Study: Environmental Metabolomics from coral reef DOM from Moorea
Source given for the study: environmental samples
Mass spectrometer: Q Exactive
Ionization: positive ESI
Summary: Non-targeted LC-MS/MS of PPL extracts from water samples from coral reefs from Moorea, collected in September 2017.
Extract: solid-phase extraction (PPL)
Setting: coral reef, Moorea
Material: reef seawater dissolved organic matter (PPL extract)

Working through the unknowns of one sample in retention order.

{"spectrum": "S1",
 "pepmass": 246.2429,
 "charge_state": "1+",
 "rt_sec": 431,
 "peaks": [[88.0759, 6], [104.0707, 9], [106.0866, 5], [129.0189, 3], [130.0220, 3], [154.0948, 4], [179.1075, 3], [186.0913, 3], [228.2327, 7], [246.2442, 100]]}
Small ions: 106.0866 C4H12NO2+, 104.0707 C4H10NO2+, 88.0759 C4H10NO+.

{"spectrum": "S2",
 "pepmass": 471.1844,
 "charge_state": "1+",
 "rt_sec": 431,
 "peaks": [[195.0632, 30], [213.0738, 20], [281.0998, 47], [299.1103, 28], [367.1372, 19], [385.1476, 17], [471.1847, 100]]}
No confident match or formula.

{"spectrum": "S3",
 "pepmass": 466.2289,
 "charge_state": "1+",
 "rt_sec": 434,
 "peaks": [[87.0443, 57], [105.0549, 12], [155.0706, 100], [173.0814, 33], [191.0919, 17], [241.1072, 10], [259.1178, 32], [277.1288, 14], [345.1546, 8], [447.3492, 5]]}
Small ions: 173.0814 C8H13O4+, 155.0706 C8H11O3+, 105.0549 C4H9O3+, 87.0443 C4H7O2+.

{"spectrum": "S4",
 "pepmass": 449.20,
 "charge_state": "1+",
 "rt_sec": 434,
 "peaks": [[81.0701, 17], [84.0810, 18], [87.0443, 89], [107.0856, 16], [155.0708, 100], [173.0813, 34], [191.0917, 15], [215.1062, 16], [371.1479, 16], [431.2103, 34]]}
Small ions: 173.0813 C8H13O4+, 155.0708 C8H11O3+, 107.0856 C8H11+, 87.0443 C4H7O2+, 84.0810 C5H10N+, 81.0701 C6H9+. Commonly read as 84.0810 (lysine or pipecolate immonium), though other structures fit.

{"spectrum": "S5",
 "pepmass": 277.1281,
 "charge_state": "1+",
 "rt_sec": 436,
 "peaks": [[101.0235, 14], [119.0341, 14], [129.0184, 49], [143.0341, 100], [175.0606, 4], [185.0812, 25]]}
Small ions: 143.0341 C6H7O4+, 129.0184 C5H5O4+, 119.0341 C4H7O4+, 101.0235 C4H5O3+.

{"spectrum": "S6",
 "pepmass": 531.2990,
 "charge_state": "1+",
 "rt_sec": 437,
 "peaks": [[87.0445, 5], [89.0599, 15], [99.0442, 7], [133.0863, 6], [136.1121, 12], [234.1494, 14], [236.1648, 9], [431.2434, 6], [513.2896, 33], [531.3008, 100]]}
Small ions: 136.1121 C9H14N+, 133.0863 C6H13O3+, 99.0442 C5H7O2+, 89.0599 C4H9O2+, 87.0445 C4H7O2+. Commonly read as 133.0863 (polyethylene glycol unit), 89.0599 (polyethylene glycol unit), though other structures fit.

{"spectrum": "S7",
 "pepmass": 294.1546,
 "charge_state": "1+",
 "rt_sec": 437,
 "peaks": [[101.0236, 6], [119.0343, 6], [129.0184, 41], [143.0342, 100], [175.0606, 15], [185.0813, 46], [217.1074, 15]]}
Small ions: 119.0343 C4H7O4+, 101.0236 C4H5O3+.

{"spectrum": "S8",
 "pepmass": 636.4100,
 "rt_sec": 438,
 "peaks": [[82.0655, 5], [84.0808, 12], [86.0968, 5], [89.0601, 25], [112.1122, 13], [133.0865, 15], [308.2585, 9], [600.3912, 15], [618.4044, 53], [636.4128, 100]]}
Small ions: 133.0865 C6H13O3+, 112.1122 C7H14N+, 89.0601 C4H9O2+, 86.0968 C5H12N+, 84.0808 C5H10N+, 82.0655 C5H8N+. Commonly read as 133.0865 (polyethylene glycol unit), 89.0601 (polyethylene glycol unit), 84.0808 (lysine or pipecolate immonium), though other structures fit.

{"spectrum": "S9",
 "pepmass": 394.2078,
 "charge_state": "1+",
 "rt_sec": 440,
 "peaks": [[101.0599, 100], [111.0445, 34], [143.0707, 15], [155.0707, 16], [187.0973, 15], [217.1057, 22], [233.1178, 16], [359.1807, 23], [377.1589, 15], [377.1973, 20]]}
Small ions: 155.0707 C8H11O3+, 143.0707 C7H11O3+, 111.0445 C6H7O2+, 101.0599 C5H9O2+.

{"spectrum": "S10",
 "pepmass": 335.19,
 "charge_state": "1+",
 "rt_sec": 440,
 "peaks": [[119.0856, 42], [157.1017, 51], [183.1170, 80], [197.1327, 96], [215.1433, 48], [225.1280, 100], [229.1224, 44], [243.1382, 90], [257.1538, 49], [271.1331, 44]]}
Likely calcium adduct ion: CaC18H31O3+.

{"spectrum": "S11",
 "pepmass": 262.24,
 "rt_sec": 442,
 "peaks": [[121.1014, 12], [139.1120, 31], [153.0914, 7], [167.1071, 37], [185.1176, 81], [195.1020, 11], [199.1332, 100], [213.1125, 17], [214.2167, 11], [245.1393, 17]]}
No confident match or formula.

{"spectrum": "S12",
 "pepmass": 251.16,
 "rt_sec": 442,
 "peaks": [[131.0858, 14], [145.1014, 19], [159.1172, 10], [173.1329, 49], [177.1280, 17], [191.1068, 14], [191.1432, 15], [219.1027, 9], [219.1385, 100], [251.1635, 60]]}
Small ions: 173.1329 C13H17+.

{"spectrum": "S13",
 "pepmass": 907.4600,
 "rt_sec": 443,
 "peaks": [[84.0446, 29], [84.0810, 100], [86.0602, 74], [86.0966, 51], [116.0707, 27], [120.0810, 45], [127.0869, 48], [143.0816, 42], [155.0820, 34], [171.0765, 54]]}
Small ions: 171.0765 C7H11N2O3+, 155.0820 C7H11N2O2+, 143.0816 C6H11N2O2+, 127.0869 C6H11N2O+, 120.0810 C8H10N+, 116.0707 C5H10NO2+, 86.0966 C5H12N+, 86.0602 C4H8NO+, 84.0810 C5H10N+, 84.0446 C4H6NO+. Commonly read as 120.0810 (phenylalanine immonium), 86.0966 (leucine or isoleucine immonium), 84.0810 (lysine or pipecolate immonium), though other structures fit.

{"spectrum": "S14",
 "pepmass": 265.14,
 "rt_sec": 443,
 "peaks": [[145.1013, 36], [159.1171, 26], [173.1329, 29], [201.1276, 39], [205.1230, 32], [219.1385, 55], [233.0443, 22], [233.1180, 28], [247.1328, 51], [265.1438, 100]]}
Not annotated.

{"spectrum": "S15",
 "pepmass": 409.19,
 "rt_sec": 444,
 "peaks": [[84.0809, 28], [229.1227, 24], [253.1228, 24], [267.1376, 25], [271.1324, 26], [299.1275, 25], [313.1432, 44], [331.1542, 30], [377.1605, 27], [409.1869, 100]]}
Likely calcium adduct ion: CaC17H36NO5Cl+.

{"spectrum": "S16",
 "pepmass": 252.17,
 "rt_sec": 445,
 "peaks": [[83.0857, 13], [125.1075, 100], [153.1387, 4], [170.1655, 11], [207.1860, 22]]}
Small ions: 170.1655 C9H20N3+, 125.1075 C7H13N2+, 83.0857 C6H11+.

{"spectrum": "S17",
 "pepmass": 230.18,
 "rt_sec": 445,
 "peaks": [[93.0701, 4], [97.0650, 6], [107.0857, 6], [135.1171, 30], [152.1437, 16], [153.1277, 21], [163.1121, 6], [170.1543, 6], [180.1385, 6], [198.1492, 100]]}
No annotation.

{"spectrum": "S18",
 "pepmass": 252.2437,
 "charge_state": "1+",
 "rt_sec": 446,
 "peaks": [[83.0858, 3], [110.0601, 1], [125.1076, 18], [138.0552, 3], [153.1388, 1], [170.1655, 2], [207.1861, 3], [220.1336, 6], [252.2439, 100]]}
Small ions: 170.1655 C9H20N3+, 153.1388 C9H17N2+, 125.1076 C7H13N2+, 83.0858 C6H11+.

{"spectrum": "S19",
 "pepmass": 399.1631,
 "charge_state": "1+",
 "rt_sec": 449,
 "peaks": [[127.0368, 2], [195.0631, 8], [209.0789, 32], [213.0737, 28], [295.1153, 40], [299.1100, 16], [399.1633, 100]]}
No confident match or formula.

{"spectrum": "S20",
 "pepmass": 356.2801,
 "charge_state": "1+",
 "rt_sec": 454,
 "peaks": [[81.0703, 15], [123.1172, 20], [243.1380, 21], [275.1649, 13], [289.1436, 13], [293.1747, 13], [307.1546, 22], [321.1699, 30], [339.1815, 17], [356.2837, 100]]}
Small ions: 123.1172 C9H15+, 81.0703 C6H9+.

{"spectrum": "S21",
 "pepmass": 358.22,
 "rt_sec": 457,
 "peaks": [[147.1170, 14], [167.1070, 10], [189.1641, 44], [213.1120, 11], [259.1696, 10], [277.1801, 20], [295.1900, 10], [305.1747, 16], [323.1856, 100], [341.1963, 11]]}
Small ions: 147.1170 C11H15+.

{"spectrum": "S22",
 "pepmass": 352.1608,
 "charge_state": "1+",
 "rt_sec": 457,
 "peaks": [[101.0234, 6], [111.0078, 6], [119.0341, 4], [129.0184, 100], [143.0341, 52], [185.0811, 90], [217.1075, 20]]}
Small ions: 111.0078 C5H3O3+, 101.0234 C4H5O3+.

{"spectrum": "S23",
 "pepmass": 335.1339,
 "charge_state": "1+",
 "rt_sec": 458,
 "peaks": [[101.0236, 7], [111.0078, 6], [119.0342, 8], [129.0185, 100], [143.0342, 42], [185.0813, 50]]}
Small ions: 143.0342 C6H7O4+, 129.0185 C5H5O4+, 119.0342 C4H7O4+, 111.0078 C5H3O3+, 101.0236 C4H5O3+.

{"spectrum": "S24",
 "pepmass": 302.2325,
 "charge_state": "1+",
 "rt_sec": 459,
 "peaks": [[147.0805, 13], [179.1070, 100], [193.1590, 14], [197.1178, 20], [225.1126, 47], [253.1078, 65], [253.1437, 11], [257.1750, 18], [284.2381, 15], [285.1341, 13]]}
Unknown.

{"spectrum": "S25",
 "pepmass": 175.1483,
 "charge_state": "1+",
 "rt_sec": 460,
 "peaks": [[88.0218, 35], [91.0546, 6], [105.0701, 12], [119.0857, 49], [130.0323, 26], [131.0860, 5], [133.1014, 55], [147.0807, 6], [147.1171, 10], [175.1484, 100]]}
Small ions: 147.1171 C11H15+, 133.1014 C10H13+, 131.0860 C10H11+, 119.0857 C9H11+, 105.0701 C8H9+, 91.0546 C7H7+.

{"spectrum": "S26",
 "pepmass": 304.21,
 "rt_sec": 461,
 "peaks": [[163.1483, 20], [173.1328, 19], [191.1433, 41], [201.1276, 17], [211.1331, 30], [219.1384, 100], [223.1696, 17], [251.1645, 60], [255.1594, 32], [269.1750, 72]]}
Small ions: 173.1328 C13H17+, 163.1483 C12H19+.

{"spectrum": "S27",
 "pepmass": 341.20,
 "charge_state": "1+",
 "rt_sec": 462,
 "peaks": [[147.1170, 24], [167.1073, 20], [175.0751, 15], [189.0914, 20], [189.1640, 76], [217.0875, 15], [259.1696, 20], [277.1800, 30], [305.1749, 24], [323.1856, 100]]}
Small ions: 167.1073 C10H15O2+, 147.1170 C11H15+.

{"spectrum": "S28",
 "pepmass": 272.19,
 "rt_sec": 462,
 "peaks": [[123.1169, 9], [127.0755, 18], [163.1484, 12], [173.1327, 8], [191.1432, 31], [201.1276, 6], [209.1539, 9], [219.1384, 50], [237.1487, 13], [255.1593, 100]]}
Small ions: 163.1484 C12H19+, 123.1169 C9H15+.

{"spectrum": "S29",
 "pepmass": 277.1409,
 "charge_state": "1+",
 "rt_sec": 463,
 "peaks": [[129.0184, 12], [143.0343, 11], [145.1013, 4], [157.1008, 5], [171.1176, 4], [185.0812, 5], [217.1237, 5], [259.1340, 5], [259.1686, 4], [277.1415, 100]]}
Small ions: 143.0343 C6H7O4+, 129.0184 C5H5O4+.

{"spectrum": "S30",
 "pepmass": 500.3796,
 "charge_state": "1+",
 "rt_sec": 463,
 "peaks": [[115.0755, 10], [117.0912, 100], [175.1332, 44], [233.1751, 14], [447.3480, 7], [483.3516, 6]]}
Small ions: 117.0912 C6H13O2+, 115.0755 C6H11O2+.
